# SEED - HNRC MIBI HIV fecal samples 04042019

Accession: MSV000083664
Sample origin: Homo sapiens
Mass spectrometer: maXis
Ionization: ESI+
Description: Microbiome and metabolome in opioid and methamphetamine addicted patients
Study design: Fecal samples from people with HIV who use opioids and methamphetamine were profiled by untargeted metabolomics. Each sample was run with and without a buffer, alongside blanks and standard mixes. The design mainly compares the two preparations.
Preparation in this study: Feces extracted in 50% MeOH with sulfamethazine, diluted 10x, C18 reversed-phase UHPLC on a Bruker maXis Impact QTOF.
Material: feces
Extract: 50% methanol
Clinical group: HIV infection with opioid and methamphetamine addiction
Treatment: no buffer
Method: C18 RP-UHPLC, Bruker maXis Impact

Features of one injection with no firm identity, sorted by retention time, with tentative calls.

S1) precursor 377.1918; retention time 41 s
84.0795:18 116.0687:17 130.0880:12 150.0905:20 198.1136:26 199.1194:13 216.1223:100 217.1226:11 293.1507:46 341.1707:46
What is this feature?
Likely formula C16H28N2O8 ([M+H]+, ion C16H29N2O8+). Class: Carboxylic acids and derivatives. This scan alone may not settle the call. Estimated probability 0.86.
Peak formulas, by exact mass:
- 341.1707 C16H25N2O6+ (loss of 2 H2O)
- 217.1226 C14H17O2+
- 216.1223 C10H18NO4+
- 198.1136 C13H14N2+•
- 150.0905 C9H12NO+
- 84.0795 C5H10N+

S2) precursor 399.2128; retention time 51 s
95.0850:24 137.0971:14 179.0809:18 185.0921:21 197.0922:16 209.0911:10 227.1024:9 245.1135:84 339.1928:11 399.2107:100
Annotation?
Fragments with one fitting formula: 95.0850 C7H11+. No formula scored well. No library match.

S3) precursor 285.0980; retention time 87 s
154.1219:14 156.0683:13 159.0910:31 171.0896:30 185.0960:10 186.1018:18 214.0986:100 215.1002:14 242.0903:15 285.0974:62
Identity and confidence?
Fragments with one fitting formula: 159.0910 C10H11N2+. Possible markers: 159.0910 (tryptophan immonium). No formula scored well. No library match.

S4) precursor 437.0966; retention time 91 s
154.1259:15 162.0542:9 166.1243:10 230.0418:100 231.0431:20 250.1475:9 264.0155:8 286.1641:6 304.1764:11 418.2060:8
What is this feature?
Tentative composition C20H18N2NaO8+. This ion alone may not settle the call. Estimated probability 0.52.
Peak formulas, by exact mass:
- 230.0418 C10H9NNaO4+
- 162.0542 C9H8NO2+

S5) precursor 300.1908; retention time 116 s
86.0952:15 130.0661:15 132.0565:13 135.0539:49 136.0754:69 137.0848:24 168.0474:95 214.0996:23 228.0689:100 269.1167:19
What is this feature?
Fragments with one fitting formula: 136.0754 C8H10NO+. Possible markers: 136.0754 (tyrosine immonium). No formula scored well. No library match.

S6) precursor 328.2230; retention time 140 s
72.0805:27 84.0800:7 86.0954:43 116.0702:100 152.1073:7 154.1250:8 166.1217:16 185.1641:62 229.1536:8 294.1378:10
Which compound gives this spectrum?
[M+H]+ of C16H29N3O4; a weak lead is Leu-Val-Pro, CC(C)CC(N)C(=O)NC(C(=O)N1CCCC1C(=O)O)C(C)C or something close to it. Class: Carboxylic acids and derivatives. Estimated probability 0.52.
Ranked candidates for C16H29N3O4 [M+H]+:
- Ile-Val-Pro, CCC(C)C(N)C(=O)NC(C(=O)N1CCCC1C(=O)O)C(C)C 10%
- Val-Ile-Pro, CCC(C)C(NC(=O)C(N)C(C)C)C(=O)N1CCCC1C(=O)O 8%
- Leu-Val-Pro, CC(C)CC(N)C(=O)NC(C(=O)N1CCCC1C(=O)O)C(C)C 6%
- Val-Leu-Pro, CC(C)CC(NC(=O)C(N)C(C)C)C(=O)N1CCCC1C(=O)O 4%
- not listed 72%
Peak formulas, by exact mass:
- 229.1536 C11H21N2O3+ (loss of C5H9NO)
- 185.1641 C10H21N2O+
- 166.1217 C10H16NO+
- 152.1073 C9H14NO+
- 116.0702 C5H10NO2+
- 86.0954 C5H12N+
- 84.0800 C5H10N+
- 72.0805 C4H10N+

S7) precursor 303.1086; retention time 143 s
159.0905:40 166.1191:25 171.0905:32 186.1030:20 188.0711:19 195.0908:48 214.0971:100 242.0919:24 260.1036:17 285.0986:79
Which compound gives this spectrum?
Likely formula C14H14N4O4 ([M+H]+, ion C14H15N4O4+). Estimated probability 0.74.
Ranked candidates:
- Cc1cc2nc3c(=O)[nH]c(=O)nc-3n(CC(O)O)c2cc1C as [M+H]+ 8%
- CC1=C(N)C(=O)c2c(COC(N)=O)c3n(c2C1=O)CC(N)C3O as [M+H-H2O]+ 6%
- CC1=CC2=Nc3c([nH]c(=O)[nH]c3=O)N(CC(=O)O)C2C=C1C as [M+H]+ 6%
- CC1=C(N)C(=O)c2c(COC(N)=O)c3n(c2C1=O)CC1NC31 as [M+H]+ 5%
- not listed 75%
Peak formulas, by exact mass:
- 285.0986 C14H13N4O3+ (loss of H2O)
- 242.0919 C13H12N3O2+ (loss of CH3NO2)
- 214.0971 C12H12N3O+ (loss of C2H3NO3)
- 195.0908 C13H11N2+
- 171.0905 C11H11N2+
- 159.0905 C10H11N2+

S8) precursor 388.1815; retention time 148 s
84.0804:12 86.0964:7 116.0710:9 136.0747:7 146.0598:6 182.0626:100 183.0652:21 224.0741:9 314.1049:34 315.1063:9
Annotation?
Fragments with one fitting formula: 116.0710 C5H10NO2+, 86.0964 C5H12N+, 84.0804 C5H10N+. No formula scored well. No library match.
